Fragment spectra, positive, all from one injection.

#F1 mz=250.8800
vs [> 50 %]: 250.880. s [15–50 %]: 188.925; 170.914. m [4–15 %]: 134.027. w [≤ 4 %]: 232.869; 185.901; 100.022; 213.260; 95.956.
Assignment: Neutral losses: H2O to 232.869, HPO3 to 170.914. No confident formula. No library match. RT = 19 s

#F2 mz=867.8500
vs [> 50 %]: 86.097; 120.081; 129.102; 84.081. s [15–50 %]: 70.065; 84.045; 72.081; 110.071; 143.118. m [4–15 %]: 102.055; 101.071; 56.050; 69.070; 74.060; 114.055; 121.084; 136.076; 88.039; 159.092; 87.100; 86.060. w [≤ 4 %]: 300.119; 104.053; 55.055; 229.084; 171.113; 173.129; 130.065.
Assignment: Fragments with one fitting formula: 143.118 C7H15N2O+, 136.076 C8H10NO+, 129.102 C6H13N2O+, 120.081 C8H10N+, 114.055 C5H8NO2+, 110.071 C5H8N3+, 102.055 C4H8NO2+, 101.071 C4H9N2O+, 86.097 C5H12N+, 84.081 C5H10N+, 84.045 C4H6NO+, 74.060 C3H8NO+, 72.081 C4H10N+, 70.065 C4H8N+, 69.070 C5H9+, 56.050 C3H6N+. Commonly read as 120.081 (phenylalanine immonium), 110.071 (histidine immonium), 86.097 (leucine or isoleucine immonium), though other structures fit. No confident formula. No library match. RT = 246 s

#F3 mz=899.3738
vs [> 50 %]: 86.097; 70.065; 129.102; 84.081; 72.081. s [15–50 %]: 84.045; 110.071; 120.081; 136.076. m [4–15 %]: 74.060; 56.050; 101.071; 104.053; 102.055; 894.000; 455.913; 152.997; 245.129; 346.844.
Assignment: Fragments with one fitting formula: 136.076 C8H10NO+, 129.102 C6H13N2O+, 120.081 C8H10N+, 110.071 C5H8N3+, 102.055 C4H8NO2+, 101.071 C4H9N2O+, 86.097 C5H12N+, 84.081 C5H10N+, 84.045 C4H6NO+, 74.060 C3H8NO+, 72.081 C4H10N+, 70.065 C4H8N+, 56.050 C3H6N+. Commonly read as 136.076 (tyrosine immonium), 120.081 (phenylalanine immonium), 110.071 (histidine immonium), though other structures fit. No confident formula. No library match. RT = 268 s

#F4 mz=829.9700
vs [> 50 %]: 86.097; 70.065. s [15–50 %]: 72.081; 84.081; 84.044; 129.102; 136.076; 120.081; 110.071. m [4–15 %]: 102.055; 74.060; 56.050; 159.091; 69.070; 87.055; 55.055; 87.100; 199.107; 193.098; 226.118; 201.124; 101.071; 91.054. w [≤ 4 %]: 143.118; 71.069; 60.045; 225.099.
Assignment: Fragments with one fitting formula: 159.091 C10H11N2+, 136.076 C8H10NO+, 129.102 C6H13N2O+, 120.081 C8H10N+, 110.071 C5H8N3+, 102.055 C4H8NO2+, 87.055 C3H7N2O+, 86.097 C5H12N+, 84.081 C5H10N+, 84.044 C4H6NO+, 74.060 C3H8NO+, 72.081 C4H10N+, 70.065 C4H8N+, 69.070 C5H9+, 56.050 C3H6N+, 55.055 C4H7+. Commonly read as 136.076 (tyrosine immonium), 120.081 (phenylalanine immonium), 110.071 (histidine immonium), though other structures fit. No confident formula. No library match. RT = 269 s

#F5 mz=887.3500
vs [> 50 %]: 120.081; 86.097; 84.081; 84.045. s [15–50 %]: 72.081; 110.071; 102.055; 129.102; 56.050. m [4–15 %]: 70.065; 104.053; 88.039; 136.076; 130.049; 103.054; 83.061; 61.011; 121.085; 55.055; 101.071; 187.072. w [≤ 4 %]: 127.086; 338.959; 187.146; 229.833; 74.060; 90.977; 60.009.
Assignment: Fragments with one fitting formula: 136.076 C8H10NO+, 130.049 C5H8NO3+, 120.081 C8H10N+, 110.071 C5H8N3+, 103.054 C8H7+, 102.055 C4H8NO2+, 88.039 C3H6NO2+, 86.097 C5H12N+, 84.081 C5H10N+, 84.045 C4H6NO+, 72.081 C4H10N+, 70.065 C4H8N+, 56.050 C3H6N+. Commonly read as 120.081 (phenylalanine immonium), 110.071 (histidine immonium), 86.097 (leucine or isoleucine immonium), though other structures fit. No confident formula. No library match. RT = 325 s

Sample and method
Source: Mus musculus
Instrument: Q Exactive
Preparation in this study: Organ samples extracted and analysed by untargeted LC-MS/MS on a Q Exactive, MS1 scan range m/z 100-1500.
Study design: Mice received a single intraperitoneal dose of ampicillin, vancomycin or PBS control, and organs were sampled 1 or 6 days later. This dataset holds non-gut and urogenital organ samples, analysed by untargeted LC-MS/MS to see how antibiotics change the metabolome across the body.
Material: brain
Sex: female
Study: ABX 3D Mouse Plates 22-28
Repository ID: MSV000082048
